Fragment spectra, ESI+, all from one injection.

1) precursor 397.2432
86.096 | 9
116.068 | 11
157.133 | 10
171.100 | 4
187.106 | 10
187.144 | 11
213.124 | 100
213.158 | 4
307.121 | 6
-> C19H33N4O5+; most likely C19H32N4O5 as [M+H]+. No structure assigned. This scan alone may not settle the call. RT = 1.9 min.
Annotated peaks: 86.096: C5H12N+ | 157.133: C8H17N2O+ | 187.106: C8H15N2O3+ | 187.144: C9H19N2O2+ | 213.124: C10H17N2O3+ | 213.158: C11H21N2O2+

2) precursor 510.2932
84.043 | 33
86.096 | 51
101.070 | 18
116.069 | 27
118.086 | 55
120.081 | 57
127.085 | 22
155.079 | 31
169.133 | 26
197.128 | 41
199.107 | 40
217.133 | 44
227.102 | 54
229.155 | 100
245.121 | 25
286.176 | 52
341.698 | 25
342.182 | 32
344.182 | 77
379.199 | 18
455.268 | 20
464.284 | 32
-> C24H40N5O7+; most likely C24H39N5O7 as [M+H]+. No structure assigned. RT = 2.8 min.
Annotated peaks: 84.043: C4H6NO+ | 86.096: C5H12N+ | 101.070: C4H9N2O+ | 116.069: C5H10NO2+ | 118.086: C5H12NO2+ | 120.081: C8H10N+ | 155.079: C5H9N5O+• | 169.133: C9H17N2O+ | 197.128: C10H17N2O2+ | 199.107: C9H15N2O3+ | 217.133: C13H17N2O+ | 227.102: C10H15N2O4+ | 229.155: C11H21N2O3+ | 245.121: C18H15N+• | 286.176: C13H24N3O4+ | 342.182: C21H26O4+• | 464.284: C23H38N5O5+ loss of CH2O2

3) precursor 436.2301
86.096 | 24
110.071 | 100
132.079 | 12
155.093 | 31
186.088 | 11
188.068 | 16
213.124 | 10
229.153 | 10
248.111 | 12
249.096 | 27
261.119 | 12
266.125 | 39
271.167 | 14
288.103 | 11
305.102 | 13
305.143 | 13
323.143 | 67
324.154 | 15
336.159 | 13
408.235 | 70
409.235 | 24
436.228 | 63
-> Ion formula probably C19H30N7O5+. RT = 1.4 min.
Annotated peaks: 86.096: C5H12N+ | 110.071: C5H8N3+ | 155.093: C6H11N4O+ | 188.068: C7H6N7+ | 213.124: C10H17N2O3+ | 229.153: C11H21N2O3+ | 261.119: C9H17N4O5+ | 288.103: C8H14N7O5+ | 305.102: C14H15N3O5+• | 305.143: C9H19N7O5+• | 323.143: C13H19N6O4+ | 408.235: C18H30N7O4+ loss of CO | 436.228: precursor

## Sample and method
Species named by the depositors: Homo sapiens
MS platform: maXis
Material: culture supernatant
Method: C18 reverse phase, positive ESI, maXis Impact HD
Extract: SPE, 100% methanol elution
Setting: aerobic
Strain: Streptococcus parasanguinis CC87K
Medium: tryptic soy broth
Title: HMP cultures full set
Tags: bacteria, cultures, gut
